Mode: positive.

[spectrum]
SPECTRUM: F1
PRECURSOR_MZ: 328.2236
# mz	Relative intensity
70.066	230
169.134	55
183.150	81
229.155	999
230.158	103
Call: Tentatively Diprotin B, CC(C)CC(NC(=O)C1CCCN1C(=O)C(N)C(C)C)C(=O)O or a related isomer (C16H29N3O4, [M+H]+). Likely class: Carboxylic acids and derivatives. (p = 0.52). It comes off at 2.9 min.
Annotated peaks: 229.155 C11H21N2O3+ (C5H9NO lost); 183.150 C10H19N2O+ (C6H11NO3 lost); 169.134 C9H17N2O+ (C7H13NO3 lost); 70.066 C4H8N+
Chance of each structure for C16H29N3O4 [M+H]+: Diprotin B, CC(C)CC(NC(=O)C1CCCN1C(=O)C(N)C(C)C)C(=O)O (0.30); CCC(C)C(NC(=O)C1CCCN1C(=O)C(N)C(C)C)C(=O)O (0.11); none of these (0.59)

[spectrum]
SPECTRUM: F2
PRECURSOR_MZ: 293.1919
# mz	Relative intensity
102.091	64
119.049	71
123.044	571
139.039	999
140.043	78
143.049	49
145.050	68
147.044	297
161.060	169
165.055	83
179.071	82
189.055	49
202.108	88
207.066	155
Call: Not annotated. It comes off at 3.0 min.

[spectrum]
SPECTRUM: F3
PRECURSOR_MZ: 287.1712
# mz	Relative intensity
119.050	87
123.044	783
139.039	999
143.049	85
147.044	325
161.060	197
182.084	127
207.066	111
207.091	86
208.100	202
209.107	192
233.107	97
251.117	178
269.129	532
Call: By mass alone: 123.044 C7H7O2+. It comes off at 3.0 min.

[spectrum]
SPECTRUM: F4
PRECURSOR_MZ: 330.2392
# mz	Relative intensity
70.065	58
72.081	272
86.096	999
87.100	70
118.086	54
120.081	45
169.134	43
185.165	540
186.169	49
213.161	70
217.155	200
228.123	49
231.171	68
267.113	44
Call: Likely formula C16H31N3O4 ([M+H]+, ion C16H32N3O4+). (p = 0.96). It comes off at 3.1 min.
Annotated peaks: 231.171 C11H23N2O3+ (C5H9NO lost); 228.123 C11H18NO4+ (C5H14N2 lost); 217.155 C10H21N2O3+ (C6H11NO lost); 185.165 C10H21N2O+ (C6H11NO3 lost); 169.134 C9H17N2O+ (C7H15NO3 lost); 120.081 C8H10N+; 118.086 C5H12NO2+; 86.096 C5H12N+; 72.081 C4H10N+; 70.065 C4H8N+
Chance of each structure for C16H31N3O4 [M+H]+: Leu-Val-Val, CC(C)CC(N)C(=O)NC(C(=O)NC(C(=O)O)C(C)C)C(C)C (0.11); Ile-Val-Val, CCC(C)C(N)C(=O)NC(C(=O)NC(C(=O)O)C(C)C)C(C)C (0.05); Val-Ile-Val, CCC(C)C(NC(=O)C(N)C(C)C)C(=O)NC(C(=O)O)C(C)C (0.05); Val-Leu-Val, CC(C)CC(NC(=O)C(N)C(C)C)C(=O)NC(C(=O)O)C(C)C (0.03); none of these (0.76)

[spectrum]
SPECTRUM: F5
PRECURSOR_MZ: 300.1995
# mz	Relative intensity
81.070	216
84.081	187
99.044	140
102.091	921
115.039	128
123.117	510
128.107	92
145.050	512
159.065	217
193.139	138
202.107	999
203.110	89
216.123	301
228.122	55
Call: Reads as magnesium adduct ion (MgC12H31NO4Na+). (p = 0.56). It comes off at 3.2 min.

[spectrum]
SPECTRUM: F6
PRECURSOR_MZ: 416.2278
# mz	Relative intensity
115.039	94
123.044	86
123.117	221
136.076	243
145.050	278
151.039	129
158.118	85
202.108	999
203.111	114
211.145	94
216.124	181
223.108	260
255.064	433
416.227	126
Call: Likely formula C20H33NO8 ([M+H]+, ion C20H34NO8+). This scan alone may not settle the call. (p = 0.88). It comes off at 3.2 min.
Annotated peaks: 416.227 precursor; 216.124 C10H18NO4+; 202.108 C9H16NO4+; 158.118 C8H16NO2+; 151.039 C8H7O3+; 145.050 C6H9O4+; 136.076 C8H10NO+; 123.117 C9H15+; 123.044 C7H7O2+; 115.039 C5H7O3+
Chance of each structure for C20H33NO8 [M+H]+: COC(=O)CCC(=O)OC1CC(C)(C)N(CCOC(=O)CCC(=O)O)C(C)(C)C1 (in silico) (0.17); none of these (0.83)

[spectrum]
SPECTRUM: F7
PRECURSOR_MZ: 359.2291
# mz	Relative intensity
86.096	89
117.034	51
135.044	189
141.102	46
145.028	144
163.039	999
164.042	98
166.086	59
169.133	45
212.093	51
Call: Likely formula C16H30N4O5 ([M+H]+, ion C16H31N4O5+). This scan alone may not settle the call. (p = 0.72). It comes off at 3.2 min.
Annotated peaks: 169.133 C9H17N2O+ (C7H14N2O4 lost); 166.086 C9H12NO2+ (C7H19N3O3 lost); 163.039 C9H7O3+ (C7H24N4O2 lost); 145.028 C9H5O2+; 141.102 C7H13N2O+; 135.044 C8H7O2+; 117.034 C8H5O+; 86.096 C5H12N+
Chance of each structure for C16H30N4O5 [M+H]+: Asn-Leu-Leu, CC(C)CC(NC(=O)C(CC(C)C)NC(=O)C(N)CC(N)=O)C(=O)O (0.21); none of these (0.79)

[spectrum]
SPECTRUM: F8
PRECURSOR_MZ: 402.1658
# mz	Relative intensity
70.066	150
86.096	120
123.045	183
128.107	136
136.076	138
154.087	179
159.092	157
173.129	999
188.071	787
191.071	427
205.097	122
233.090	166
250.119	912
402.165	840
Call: Best ion formula, uncertain: C20H24N3O6+. This scan alone may not settle the call. (p = 0.79). It comes off at 3.2 min.
Annotated peaks: 402.165 precursor; 250.119 C12H16N3O3+ (C8H8O3 lost); 205.097 C11H13N2O2+ (C9H11NO4 lost); 191.071 C11H11O3+; 188.071 C11H10NO2+; 173.129 C8H17N2O2+; 159.092 C10H11N2+; 154.087 C8H12NO2+; 136.076 C8H10NO+; 128.107 C7H14NO+; 123.045 C7H7O2+; 86.096 C5H12N+; 70.066 C4H8N+

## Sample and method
Source given for the study: food metagenome
Mass spectrometer: maXis
Preparation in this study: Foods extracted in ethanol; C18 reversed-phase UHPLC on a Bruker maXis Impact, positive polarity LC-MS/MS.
Extract: ethanol
Method: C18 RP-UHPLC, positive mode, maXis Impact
Dose: 1x dilution
Material: food
Dataset: FOOD Project - Plate 1
